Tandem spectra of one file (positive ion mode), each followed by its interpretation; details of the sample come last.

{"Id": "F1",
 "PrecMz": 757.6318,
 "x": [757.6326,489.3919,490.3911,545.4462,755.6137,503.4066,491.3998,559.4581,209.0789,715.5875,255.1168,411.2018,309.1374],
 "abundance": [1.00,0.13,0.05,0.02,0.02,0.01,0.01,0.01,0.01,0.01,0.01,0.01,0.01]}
Likely formula C46H86O6 ([M+Na]+, ion C46H86NaO6+). Class: Glycerolipids. A better scan would help confirm this. (p = 0.85). tR 626 s.
Fragment ions: 757.6326 = precursor | 503.4066 = C30H56NaO4+ | 209.0789 = C9H14NaO4+

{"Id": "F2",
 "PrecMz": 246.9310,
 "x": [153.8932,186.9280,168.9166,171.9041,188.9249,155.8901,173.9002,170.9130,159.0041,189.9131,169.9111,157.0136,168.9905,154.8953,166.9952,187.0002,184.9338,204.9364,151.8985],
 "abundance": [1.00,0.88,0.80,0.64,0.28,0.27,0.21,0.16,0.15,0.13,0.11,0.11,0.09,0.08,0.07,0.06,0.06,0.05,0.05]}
Likely inorganic or metal-containing ion. (p = 0.80). tR 699 s.

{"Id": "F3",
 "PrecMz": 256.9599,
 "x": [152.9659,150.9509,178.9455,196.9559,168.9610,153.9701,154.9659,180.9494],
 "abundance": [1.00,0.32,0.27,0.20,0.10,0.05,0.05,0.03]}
Likely inorganic or metal-containing ion. (p = 0.80). tR 684 s.

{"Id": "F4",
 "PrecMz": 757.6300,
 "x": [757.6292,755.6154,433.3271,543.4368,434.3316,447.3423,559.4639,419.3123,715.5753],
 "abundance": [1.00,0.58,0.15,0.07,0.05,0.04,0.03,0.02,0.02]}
Ion formula probably C46H86NaO6+. A better scan would help confirm this. tR 614 s.

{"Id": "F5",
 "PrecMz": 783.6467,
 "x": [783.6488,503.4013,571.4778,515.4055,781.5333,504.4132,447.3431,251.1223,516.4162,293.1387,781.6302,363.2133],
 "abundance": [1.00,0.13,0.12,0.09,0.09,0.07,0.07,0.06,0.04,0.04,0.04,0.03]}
Ion formula probably C48H88NaO6+. A better scan would help confirm this. tR 633 s.

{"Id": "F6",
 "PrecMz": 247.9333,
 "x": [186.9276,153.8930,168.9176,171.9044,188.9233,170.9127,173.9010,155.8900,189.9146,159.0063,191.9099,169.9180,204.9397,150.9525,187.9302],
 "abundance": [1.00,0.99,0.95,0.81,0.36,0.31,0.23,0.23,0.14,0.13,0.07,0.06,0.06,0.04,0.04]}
Likely inorganic or metal-containing ion. (p = 0.80). tR 700 s.

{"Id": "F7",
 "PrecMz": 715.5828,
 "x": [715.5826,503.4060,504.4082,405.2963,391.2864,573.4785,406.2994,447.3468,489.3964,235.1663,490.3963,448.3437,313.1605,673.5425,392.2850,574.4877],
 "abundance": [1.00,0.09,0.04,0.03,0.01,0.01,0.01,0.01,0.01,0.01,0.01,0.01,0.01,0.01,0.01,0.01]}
Ion formula probably C43H80NaO6+. tR 614 s.
Fragment ions: 715.5826 = precursor | 503.4060 = C30H56NaO4+ | 447.3468 = C28H47O4+ | 405.2963 = C23H42NaO4+ | 313.1605 = C14H26NaO6+ | 235.1663 = C13H24NaO2+

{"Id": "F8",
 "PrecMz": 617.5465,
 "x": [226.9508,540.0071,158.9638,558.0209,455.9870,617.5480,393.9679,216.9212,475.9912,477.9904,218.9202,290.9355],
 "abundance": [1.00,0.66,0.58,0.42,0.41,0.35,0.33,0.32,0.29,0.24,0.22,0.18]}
Ion formula probably C38H74NaO4+. A better scan would help confirm this. Some main peaks are unassigned, so the spectrum may be mixed. tR 665 s.

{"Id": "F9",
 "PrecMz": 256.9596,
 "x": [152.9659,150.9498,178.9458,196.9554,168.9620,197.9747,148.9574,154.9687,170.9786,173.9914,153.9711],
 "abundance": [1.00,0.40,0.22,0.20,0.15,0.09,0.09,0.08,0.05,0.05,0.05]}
Likely inorganic or metal-containing ion. (p = 0.80). tR 673 s.

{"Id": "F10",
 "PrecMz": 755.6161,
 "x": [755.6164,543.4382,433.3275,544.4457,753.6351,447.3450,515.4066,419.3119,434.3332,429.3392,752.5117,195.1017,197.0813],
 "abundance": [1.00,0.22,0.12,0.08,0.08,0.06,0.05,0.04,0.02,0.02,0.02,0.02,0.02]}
Ion formula probably C48H83O6+. A better scan would help confirm this. (p = 0.69). tR 608 s.
Fragment ions: 755.6164 = precursor | 544.4457 = C35H60O4+• | 543.4382 = C35H59O4+ | 515.4066 = C33H55O4+ | 447.3450 = C28H47O4+ | 197.0813 = C10H13O4+ | 195.1017 = C11H15O3+

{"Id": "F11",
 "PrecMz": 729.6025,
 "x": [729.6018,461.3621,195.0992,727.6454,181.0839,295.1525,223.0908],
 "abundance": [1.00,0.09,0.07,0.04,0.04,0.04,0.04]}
Ion formula probably C46H81O6+. A better scan would help confirm this. tR 640 s.

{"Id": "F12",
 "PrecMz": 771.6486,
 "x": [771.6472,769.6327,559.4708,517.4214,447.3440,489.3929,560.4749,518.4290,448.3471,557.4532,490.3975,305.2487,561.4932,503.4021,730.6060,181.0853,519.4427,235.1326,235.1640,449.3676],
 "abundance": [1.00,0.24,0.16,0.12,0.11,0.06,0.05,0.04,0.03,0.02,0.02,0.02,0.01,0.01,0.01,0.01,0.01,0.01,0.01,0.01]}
Ion formula probably C47H88NaO6+. Class: Glycerolipids. (p = 0.84). tR 655 s.
Fragment ions: 771.6472 = precursor | 559.4708 = C36H63O4+ | 557.4532 = C34H62NaO4+ | 517.4214 = C31H58NaO4+ | 489.3929 = C31H53O4+ | 447.3440 = C26H48NaO4+ | 181.0853 = C10H13O3+

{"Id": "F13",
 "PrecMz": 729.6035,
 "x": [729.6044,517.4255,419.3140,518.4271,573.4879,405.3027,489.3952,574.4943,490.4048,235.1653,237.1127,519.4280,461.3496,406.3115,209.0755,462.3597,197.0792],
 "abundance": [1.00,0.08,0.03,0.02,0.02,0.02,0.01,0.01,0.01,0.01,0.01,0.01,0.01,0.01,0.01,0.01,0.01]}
Ion formula probably C46H81O6+. tR 649 s.
Fragment ions: 729.6044 = precursor | 574.4943 = C37H66O4+• | 573.4879 = C37H65O4+ | 517.4255 = C33H57O4+ | 419.3140 = C26H43O4+

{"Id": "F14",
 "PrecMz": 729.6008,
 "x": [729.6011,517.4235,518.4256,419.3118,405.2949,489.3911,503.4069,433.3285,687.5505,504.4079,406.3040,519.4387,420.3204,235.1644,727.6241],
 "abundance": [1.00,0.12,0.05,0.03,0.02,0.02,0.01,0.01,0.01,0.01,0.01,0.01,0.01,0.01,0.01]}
Ion formula probably C46H81O6+. tR 654 s.
Fragment ions: 729.6011 = precursor | 519.4387 = C33H59O4+ | 517.4235 = C33H57O4+ | 503.4069 = C32H55O4+

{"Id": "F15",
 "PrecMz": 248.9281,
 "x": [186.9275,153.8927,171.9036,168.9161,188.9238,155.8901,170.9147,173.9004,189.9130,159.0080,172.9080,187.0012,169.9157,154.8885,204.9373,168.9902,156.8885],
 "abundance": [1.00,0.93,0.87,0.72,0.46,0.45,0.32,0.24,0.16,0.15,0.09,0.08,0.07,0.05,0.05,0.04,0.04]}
Likely inorganic or metal-containing ion. (p = 0.80). tR 696 s.

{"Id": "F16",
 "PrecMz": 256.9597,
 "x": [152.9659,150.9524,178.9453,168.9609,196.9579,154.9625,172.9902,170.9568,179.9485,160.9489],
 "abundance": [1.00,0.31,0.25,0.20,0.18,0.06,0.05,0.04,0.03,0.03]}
Likely inorganic or metal-containing ion. (p = 0.80). tR 675 s.

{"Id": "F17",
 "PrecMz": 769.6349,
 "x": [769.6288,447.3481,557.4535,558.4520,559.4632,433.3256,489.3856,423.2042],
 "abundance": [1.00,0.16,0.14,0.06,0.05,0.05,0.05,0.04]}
Ion formula probably C49H85O6+. tR 645 s.

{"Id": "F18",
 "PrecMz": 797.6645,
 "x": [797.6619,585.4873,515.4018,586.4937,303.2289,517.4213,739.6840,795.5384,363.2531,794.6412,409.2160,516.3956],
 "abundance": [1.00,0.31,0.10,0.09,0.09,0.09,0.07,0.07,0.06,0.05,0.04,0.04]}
Ion formula probably C51H89O6+. A better scan would help confirm this. tR 615 s.

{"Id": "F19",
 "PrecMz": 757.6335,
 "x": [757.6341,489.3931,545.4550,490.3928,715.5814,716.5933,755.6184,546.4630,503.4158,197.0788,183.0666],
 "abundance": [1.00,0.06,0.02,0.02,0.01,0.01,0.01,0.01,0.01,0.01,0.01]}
Ion formula probably C46H86NaO6+. A better scan would help confirm this. (p = 0.72). tR 628 s.
Fragment ions: 757.6341 = precursor | 715.5814 = C43H80NaO6+ | 546.4630 = C35H62O4+• | 545.4550 = C35H61O4+ | 489.3931 = C31H53O4+ | 197.0788 = C8H14NaO4+

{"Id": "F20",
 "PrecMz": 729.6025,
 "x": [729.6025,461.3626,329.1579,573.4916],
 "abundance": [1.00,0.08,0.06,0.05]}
Ion formula probably C46H81O6+. A better scan would help confirm this. tR 639 s.

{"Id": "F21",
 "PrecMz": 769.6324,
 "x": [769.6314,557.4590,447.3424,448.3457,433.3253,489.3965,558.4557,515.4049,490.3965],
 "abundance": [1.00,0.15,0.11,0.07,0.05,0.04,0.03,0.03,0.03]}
Ion formula probably C49H85O6+. A better scan would help confirm this. tR 646 s.

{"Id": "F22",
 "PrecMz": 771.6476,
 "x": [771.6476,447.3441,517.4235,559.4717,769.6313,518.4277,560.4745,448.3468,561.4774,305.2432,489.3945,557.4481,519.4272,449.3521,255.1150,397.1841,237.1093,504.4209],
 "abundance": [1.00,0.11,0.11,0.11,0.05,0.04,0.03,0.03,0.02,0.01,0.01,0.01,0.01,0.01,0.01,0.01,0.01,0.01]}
Ion formula probably C47H88NaO6+. tR 658 s.
Fragment ions: 771.6476 = precursor | 559.4717 = C36H63O4+ | 517.4235 = C33H57O4+ | 447.3441 = C26H48NaO4+ | 237.1093 = C11H18NaO4+

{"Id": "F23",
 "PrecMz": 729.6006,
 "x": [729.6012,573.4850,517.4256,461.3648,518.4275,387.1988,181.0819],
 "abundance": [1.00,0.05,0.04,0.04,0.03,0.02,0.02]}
Ion formula probably C46H81O6+. A better scan would help confirm this. tR 646 s.

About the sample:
Mass spectrometer: maXis
Method: LC-MS/MS, maXis Q-ToF, positive mode
Run type: standard
Material: synthetic acyl ester mixture with fatty acid C13:1
Project: Synthetic mixtures of acyl esters
